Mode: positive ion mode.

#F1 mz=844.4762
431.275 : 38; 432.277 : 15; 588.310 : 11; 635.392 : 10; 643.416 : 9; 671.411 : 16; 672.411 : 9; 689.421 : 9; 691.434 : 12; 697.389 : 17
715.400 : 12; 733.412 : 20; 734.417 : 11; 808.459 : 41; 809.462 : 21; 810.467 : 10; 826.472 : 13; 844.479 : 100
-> Neutral losses: H2O to 826.472, 2 H2O to 808.459. Elutes at 638 s.

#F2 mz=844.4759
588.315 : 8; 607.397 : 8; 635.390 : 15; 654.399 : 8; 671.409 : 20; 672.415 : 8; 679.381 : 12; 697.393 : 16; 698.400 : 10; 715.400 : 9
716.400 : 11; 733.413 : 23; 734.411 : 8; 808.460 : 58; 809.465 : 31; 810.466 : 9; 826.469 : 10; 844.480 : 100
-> Neutral losses: H2O to 826.469, 2 H2O to 808.460. Elutes at 646 s.

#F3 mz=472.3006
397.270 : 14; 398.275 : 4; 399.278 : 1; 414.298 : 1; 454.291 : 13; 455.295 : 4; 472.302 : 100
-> Tentatively glycodeoxycholic acid, CC(CCC(=O)NCC(=O)O)C1CCC2C3CCC4CC(O)CCC4(C)C3CC(O)C12C (C26H43NO5, [M+Na]+). Class: Steroids and steroid derivatives. Elutes at 648 s.
Structure candidates for C26H43NO5 [M+Na]+, most likely first: glycodeoxycholic acid, CC(CCC(=O)NCC(=O)O)C1CCC2C3CCC4CC(O)CCC4(C)C3CC(O)C12C, p=0.68; Glycoursodeoxycholic acid, CC(CCC(=O)NCC(=O)O)C1CCC2C3C(O)CC4CC(O)CCC4(C)C3CCC12C, p=0.04; Glycohyodeoxycholic acid, CC(CCC(=O)NCC(=O)O)C1CCC2C3CC(O)C4CC(O)CCC4(C)C3CCC12C, p=0.04; something else, p=0.24
Peak assignments: 397.270 C24H38NaO3+ loss of C2H5NO2; 454.291 C26H41NNaO4+ loss of H2O; 472.302 precursor

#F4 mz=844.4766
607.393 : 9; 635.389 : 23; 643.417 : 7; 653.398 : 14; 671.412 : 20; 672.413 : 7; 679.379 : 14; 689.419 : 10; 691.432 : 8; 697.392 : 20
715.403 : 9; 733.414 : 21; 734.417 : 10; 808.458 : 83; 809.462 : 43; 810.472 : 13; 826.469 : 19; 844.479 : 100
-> Neutral losses: H2O to 826.469, 2 H2O to 808.458. Elutes at 649 s.

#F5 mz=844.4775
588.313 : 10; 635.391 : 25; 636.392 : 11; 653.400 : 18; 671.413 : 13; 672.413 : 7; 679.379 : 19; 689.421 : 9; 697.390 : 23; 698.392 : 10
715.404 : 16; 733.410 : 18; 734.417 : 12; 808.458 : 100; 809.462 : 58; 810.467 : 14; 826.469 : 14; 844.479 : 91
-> Neutral losses: H2O to 826.469, 2 H2O to 808.458. Elutes at 653 s.

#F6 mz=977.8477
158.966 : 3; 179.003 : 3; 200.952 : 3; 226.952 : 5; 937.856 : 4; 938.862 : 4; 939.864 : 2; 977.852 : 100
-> Likely siloxane background ion. This scan alone may not settle the call. Elutes at 794 s.

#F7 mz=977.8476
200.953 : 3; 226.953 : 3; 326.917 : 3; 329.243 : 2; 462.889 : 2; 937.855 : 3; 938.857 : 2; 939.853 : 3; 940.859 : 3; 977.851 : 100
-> Likely siloxane background ion. This scan alone may not settle the call. Elutes at 799 s.

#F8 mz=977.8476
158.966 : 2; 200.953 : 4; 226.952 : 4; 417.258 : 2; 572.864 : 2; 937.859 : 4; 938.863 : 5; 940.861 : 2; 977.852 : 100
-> Likely siloxane background ion. This scan alone may not settle the call. Elutes at 804 s.

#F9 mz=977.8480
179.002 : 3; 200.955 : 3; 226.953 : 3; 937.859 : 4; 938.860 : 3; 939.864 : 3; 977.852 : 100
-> Likely siloxane background ion. This scan alone may not settle the call. Elutes at 833 s.

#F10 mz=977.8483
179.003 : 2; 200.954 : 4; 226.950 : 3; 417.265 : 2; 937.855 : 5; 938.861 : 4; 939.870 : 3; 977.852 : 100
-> Likely siloxane background ion. This scan alone may not settle the call. Elutes at 838 s.

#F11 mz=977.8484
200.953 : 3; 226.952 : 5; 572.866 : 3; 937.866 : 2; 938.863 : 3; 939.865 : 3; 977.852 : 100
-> Likely siloxane background ion. This scan alone may not settle the call. Elutes at 843 s.

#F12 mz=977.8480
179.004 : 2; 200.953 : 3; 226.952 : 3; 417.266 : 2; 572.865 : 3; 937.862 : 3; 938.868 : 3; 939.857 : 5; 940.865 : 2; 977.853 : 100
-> Likely siloxane background ion. This scan alone may not settle the call. Elutes at 852 s.

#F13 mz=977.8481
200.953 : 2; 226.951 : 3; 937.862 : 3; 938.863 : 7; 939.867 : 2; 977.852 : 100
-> Likely siloxane background ion. This scan alone may not settle the call. Elutes at 857 s.

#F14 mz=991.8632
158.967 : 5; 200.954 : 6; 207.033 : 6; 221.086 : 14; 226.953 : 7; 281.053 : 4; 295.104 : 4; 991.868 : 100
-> Likely siloxane background ion. Elutes at 859 s.

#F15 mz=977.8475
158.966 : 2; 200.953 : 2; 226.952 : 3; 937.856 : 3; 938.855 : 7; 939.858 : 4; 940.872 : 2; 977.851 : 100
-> Likely siloxane background ion. This scan alone may not settle the call. Elutes at 862 s.

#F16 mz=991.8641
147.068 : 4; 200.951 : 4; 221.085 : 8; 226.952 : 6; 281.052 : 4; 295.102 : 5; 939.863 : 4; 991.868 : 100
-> Likely siloxane background ion. Elutes at 864 s.

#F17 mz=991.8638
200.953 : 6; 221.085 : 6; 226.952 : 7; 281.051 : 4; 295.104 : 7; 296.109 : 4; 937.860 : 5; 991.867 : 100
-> Likely siloxane background ion. Elutes at 869 s.

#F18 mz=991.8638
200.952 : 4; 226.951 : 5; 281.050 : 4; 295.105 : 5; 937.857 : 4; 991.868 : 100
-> Likely siloxane background ion. This scan alone may not settle the call. Elutes at 889 s.

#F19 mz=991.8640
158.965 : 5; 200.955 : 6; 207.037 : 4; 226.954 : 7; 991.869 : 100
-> Likely siloxane background ion. This scan alone may not settle the call. Elutes at 893 s.

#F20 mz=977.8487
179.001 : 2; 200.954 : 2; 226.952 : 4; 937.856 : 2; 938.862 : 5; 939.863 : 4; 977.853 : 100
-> Likely siloxane background ion. This scan alone may not settle the call. Elutes at 897 s.

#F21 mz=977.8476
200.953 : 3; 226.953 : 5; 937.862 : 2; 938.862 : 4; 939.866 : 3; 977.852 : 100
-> Likely siloxane background ion. This scan alone may not settle the call. Elutes at 902 s.

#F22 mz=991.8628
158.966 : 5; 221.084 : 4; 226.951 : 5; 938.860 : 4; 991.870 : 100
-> Likely siloxane background ion. This scan alone may not settle the call. Elutes at 903 s.

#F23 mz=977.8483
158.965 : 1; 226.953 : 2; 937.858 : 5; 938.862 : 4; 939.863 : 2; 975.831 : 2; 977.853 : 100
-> Likely siloxane background ion. This scan alone may not settle the call. Elutes at 907 s.

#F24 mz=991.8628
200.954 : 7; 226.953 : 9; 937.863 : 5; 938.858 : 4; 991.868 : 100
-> Likely siloxane background ion. This scan alone may not settle the call. Elutes at 908 s.

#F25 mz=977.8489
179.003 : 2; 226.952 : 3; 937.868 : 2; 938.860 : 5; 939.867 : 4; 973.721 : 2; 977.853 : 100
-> Likely siloxane background ion. This scan alone may not settle the call. Elutes at 912 s.

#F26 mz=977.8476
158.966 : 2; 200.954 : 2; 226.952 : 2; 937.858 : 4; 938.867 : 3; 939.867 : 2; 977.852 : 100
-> Likely siloxane background ion. This scan alone may not settle the call. Elutes at 917 s.

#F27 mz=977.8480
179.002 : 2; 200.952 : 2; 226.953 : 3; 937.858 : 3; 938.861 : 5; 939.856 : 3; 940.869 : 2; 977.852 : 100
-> Likely siloxane background ion. This scan alone may not settle the call. Elutes at 922 s.

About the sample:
Sample origin: Streptomyces
MS platform: Bruker maXis ESI Quadrupole TOF
Sample metadata: extract: methanol, solid phase extraction; medium: YPM agar; material: agar culture extract
Repository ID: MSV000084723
